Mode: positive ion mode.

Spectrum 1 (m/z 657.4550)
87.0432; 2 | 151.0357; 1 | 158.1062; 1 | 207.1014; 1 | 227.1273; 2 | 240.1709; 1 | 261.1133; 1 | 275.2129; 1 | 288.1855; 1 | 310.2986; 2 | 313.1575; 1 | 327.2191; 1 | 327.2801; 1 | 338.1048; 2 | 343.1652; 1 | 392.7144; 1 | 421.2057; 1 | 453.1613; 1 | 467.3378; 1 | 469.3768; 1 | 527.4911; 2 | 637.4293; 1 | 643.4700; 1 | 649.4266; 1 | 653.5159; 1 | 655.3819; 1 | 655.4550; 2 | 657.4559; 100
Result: Best ion formula, uncertain: C34H66NaO10+. Another ion of the same compound would help confirm this. Observed at 7.6 min.

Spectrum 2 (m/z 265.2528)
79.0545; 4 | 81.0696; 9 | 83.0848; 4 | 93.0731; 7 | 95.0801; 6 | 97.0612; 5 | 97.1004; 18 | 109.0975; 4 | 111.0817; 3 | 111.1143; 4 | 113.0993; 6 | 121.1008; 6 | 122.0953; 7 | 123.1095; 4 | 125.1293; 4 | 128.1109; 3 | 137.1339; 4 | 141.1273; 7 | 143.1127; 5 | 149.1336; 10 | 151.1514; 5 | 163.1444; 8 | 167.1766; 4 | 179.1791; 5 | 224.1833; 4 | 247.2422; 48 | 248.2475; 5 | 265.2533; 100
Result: Ion formula C18H33O+; adduct and structure open. This scan alone may not settle the call. Observed at 7.6 min.
Peak assignments: 79.0545 C6H7+; 81.0696 C6H9+; 83.0848 C6H11+; 97.1004 C7H13+; 121.1008 C9H13+; 141.1273 C9H17O+; 179.1791 C13H23+; 247.2422 C18H31+; 265.2533 C18H33O+ (precursor)

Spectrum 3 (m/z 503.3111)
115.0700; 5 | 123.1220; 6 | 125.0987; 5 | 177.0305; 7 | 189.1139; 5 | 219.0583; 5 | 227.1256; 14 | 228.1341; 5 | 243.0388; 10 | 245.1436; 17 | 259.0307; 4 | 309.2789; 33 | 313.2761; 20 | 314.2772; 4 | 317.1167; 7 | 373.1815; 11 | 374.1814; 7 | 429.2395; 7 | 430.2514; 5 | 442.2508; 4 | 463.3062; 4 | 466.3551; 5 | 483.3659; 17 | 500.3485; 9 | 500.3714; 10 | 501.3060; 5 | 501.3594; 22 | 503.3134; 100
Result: Formula: undetermined. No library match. Observed at 7.6 min.

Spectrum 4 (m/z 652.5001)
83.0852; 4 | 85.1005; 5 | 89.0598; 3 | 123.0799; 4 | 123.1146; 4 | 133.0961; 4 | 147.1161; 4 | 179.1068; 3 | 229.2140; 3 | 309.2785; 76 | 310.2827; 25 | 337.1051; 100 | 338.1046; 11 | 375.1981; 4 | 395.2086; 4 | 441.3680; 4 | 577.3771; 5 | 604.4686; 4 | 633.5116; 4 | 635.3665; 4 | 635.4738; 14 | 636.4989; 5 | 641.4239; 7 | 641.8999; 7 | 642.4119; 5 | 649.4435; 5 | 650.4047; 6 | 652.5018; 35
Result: Best ion formula, uncertain: C34H70NO10+. This scan alone may not settle the call. Observed at 7.6 min.

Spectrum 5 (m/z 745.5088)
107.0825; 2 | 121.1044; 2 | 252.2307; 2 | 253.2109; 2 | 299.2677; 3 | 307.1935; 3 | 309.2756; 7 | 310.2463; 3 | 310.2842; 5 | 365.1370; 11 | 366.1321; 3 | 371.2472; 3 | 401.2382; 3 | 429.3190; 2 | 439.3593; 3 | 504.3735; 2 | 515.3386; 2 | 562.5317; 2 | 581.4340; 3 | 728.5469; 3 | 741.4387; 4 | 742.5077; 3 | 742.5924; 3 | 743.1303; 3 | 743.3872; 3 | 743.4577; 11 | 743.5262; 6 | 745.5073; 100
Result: Best ion formula, uncertain: C38H74NaO12+. This scan alone may not settle the call. Observed at 7.6 min.

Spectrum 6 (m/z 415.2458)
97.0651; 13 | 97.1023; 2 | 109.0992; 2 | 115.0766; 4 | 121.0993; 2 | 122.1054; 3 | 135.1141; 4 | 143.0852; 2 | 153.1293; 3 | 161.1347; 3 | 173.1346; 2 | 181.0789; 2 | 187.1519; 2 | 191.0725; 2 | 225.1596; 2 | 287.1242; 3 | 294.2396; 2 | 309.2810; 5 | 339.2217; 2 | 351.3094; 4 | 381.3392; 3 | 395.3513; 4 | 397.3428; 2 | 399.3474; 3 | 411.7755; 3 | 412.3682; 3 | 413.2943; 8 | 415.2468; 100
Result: Best ion formula, uncertain: C23H36NaO5+. This spectrum alone may not be enough to confirm it. Observed at 7.7 min.

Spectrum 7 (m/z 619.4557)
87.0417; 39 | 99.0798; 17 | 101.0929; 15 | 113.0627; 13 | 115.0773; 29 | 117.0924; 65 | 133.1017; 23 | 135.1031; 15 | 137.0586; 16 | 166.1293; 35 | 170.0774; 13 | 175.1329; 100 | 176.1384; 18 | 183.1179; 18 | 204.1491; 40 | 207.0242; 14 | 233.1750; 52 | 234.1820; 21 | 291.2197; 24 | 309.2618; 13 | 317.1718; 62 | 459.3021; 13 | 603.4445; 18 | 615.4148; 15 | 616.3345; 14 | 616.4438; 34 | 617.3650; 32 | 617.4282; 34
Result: Small ions: 133.1017 C10H13+. Formula: undetermined. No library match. Observed at 7.6 min.

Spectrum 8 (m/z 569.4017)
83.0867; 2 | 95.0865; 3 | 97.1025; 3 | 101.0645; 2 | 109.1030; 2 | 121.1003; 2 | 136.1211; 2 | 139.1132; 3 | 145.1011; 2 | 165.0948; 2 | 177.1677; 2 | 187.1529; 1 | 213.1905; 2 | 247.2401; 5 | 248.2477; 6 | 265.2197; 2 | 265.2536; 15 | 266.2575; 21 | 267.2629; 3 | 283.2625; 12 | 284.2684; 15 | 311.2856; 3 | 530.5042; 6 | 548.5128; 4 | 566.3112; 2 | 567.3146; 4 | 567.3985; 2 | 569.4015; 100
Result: Best ion formula, uncertain: C30H58NaO8+. Another ion of the same compound would help confirm this. Observed at 7.6 min.

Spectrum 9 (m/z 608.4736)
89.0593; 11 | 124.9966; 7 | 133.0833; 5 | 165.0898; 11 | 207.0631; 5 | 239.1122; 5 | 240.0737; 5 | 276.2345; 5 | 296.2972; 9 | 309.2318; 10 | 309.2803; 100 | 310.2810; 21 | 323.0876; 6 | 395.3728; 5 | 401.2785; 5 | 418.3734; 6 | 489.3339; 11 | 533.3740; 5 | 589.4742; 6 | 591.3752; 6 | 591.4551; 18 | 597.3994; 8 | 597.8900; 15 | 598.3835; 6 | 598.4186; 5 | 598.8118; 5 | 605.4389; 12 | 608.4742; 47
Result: C32H66NO9+; most likely C32H62O9 as [M+NH4]+. No structure assigned. This scan alone may not settle the call. Observed at 7.6 min.
Peak assignments: 239.1122 C9H19O7+; 309.2803 C20H37O2+; 608.4742 C32H66NO9+ (precursor)
Ranked candidates for C32H62O9 [M+NH4]+: 16% CCCCCCCCC=CCCCCCCCC(=O)OCCOCCOCCOCCOCCOCCOCCO (in silico); 84% not listed

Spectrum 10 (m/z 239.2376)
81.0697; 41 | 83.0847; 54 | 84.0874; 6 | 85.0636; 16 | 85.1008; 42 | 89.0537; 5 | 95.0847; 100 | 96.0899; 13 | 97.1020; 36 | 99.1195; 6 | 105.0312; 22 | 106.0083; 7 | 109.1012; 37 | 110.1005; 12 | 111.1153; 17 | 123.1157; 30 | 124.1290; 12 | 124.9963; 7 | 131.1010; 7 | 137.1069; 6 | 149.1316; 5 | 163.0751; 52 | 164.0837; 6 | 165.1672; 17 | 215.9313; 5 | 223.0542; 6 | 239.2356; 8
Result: C16H31O+; most likely C16H32O2 as [M+H-H2O]+. No structure assigned. Class: Fatty Acyls. This scan alone may not settle the call. Observed at 7.5 min.
Peak assignments: 81.0697 C6H9+; 83.0847 C6H11+; 85.1008 C6H13+; 95.0847 C7H11+; 97.1020 C7H13+; 109.1012 C8H13+; 239.2356 C16H31O+ (precursor)
Ranked candidates for C16H32O2 [M+H-H2O]+: 30% Palmitic acid, CCCCCCCCCCCCCCCC(=O)O; 4% 1-hydroxyhexadecan-4-one, CCCCCCCCCCCCC(=O)CCCO; 66% not listed

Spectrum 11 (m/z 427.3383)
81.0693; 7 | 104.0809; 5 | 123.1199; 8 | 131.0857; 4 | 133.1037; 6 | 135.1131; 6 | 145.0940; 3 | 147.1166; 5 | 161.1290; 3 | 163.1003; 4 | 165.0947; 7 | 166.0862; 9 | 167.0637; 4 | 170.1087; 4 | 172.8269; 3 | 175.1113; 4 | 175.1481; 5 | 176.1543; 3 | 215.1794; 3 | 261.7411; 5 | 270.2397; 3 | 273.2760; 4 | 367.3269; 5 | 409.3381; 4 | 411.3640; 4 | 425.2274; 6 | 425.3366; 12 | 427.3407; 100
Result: Small ions: 147.1166 C11H15+, 135.1131 C5H15N2O2+, 131.0857 C10H11+, 81.0693 C6H9+. Formula: undetermined. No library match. Observed at 7.6 min.

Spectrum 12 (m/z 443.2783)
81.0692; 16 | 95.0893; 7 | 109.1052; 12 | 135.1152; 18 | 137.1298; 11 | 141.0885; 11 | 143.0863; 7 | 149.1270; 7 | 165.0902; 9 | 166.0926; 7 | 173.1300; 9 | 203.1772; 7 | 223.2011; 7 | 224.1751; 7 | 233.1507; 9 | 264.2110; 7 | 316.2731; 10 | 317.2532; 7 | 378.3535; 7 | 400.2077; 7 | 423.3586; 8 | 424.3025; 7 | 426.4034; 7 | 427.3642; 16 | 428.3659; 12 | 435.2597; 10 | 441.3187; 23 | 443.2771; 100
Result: Small ions: 143.0863 C11H11+, 81.0692 C6H9+. Formula: undetermined. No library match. Observed at 7.6 min.

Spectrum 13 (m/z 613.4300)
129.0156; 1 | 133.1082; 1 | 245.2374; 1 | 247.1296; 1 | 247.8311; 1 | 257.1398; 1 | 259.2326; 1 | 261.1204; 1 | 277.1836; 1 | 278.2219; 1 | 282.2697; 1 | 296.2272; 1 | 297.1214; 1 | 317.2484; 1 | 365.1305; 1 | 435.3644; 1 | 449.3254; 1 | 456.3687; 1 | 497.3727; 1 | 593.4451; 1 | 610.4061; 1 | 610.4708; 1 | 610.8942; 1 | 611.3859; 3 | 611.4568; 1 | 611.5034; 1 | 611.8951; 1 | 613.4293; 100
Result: Best ion formula, uncertain: C32H62NaO9+. Another ion of the same compound would help confirm this. Observed at 7.6 min.

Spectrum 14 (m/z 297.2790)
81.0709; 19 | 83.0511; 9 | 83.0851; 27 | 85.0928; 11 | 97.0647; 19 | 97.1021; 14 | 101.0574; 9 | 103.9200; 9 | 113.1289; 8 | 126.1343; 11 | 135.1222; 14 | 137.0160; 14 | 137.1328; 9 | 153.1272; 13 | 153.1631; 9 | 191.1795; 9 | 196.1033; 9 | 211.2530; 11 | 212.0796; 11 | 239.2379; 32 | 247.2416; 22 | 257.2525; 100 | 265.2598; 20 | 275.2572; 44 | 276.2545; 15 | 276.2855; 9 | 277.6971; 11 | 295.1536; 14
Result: Best ion formula, uncertain: C19H37O2+. Much of the strong signal is not assigned to this ion. Observed at 7.6 min.

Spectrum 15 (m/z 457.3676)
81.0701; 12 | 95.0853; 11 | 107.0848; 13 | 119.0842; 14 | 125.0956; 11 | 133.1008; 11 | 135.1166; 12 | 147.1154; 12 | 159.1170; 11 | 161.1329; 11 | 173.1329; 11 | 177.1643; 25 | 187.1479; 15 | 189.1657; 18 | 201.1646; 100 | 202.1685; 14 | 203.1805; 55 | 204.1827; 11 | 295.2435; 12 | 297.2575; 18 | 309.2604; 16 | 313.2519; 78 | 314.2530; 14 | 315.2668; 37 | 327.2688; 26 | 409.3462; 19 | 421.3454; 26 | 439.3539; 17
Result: C30H49O3+; most likely C30H48O3 as [M+H]+. No structure assigned. Observed at 7.6 min.
Peak assignments: 81.0701 C6H9+; 95.0853 C7H11+; 107.0848 C8H11+; 125.0956 C8H13O+; 133.1008 C10H13+; 135.1166 C10H15+; 159.1170 C12H15+; 161.1329 C12H17+; 173.1329 C13H17+; 177.1643 C13H21+; 187.1479 C14H19+; 201.1646 C15H21+; 295.2435 C22H31+; 297.2575 C22H33+; 313.2519 C22H33O+; 315.2668 C22H35O+; 327.2688 C23H35O+; 409.3462 C29H45O+; 421.3454 C30H45O+

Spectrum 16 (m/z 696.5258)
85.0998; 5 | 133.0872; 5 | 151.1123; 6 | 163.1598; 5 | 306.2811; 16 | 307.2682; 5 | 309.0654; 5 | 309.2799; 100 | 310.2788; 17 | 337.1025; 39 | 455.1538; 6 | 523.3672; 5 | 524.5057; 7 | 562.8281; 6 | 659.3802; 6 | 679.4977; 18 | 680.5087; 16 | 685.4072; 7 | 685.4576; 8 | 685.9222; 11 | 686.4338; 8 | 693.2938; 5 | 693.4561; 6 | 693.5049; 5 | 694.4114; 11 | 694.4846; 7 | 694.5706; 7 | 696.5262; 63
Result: Best ion formula, uncertain: C36H74NO11+. This scan alone may not settle the call. Observed at 7.6 min.
Peak assignments: 151.1123 C10H15O+; 309.2799 C20H37O2+; 524.5057 C33H66NO3+; 679.4977 C36H71O11+; 696.5262 C36H74NO11+ (precursor)

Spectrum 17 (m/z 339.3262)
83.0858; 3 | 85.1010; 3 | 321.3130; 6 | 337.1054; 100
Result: Ion formula C22H43O2+; adduct and structure open. This scan alone may not settle the call. Much of the strong signal is not assigned to this ion. Observed at 7.5 min.

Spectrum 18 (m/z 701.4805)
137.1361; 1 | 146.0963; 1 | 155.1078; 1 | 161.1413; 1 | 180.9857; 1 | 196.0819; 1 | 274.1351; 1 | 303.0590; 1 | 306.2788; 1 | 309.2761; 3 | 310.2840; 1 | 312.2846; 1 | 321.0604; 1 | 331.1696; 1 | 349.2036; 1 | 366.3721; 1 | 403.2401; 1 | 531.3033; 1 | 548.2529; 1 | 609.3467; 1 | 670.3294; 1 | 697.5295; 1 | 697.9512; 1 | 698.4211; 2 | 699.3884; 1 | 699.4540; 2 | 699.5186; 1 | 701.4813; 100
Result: Best ion formula, uncertain: C36H70NaO11+. This scan alone may not settle the call. Observed at 7.6 min.

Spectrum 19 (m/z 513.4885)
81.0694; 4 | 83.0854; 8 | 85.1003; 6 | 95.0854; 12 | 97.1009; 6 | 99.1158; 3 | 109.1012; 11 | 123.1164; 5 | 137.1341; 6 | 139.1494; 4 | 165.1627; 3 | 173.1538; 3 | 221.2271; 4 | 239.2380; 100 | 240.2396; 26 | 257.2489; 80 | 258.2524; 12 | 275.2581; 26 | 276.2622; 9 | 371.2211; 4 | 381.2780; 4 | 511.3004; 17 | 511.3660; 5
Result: Ion formula C32H65O4+; adduct and structure open. This scan alone may not settle the call. Observed at 7.5 min.
Peak assignments: 83.0854 C6H11+; 85.1003 C6H13+; 95.0854 C7H11+; 97.1009 C7H13+; 109.1012 C8H13+; 123.1164 C9H15+; 221.2271 C16H29+; 239.2380 C16H31O+; 275.2581 C16H35O3+

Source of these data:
Organism or sample type: Homo sapiens
MS platform: maXis
Material: feces
Title: Danone fermentation study
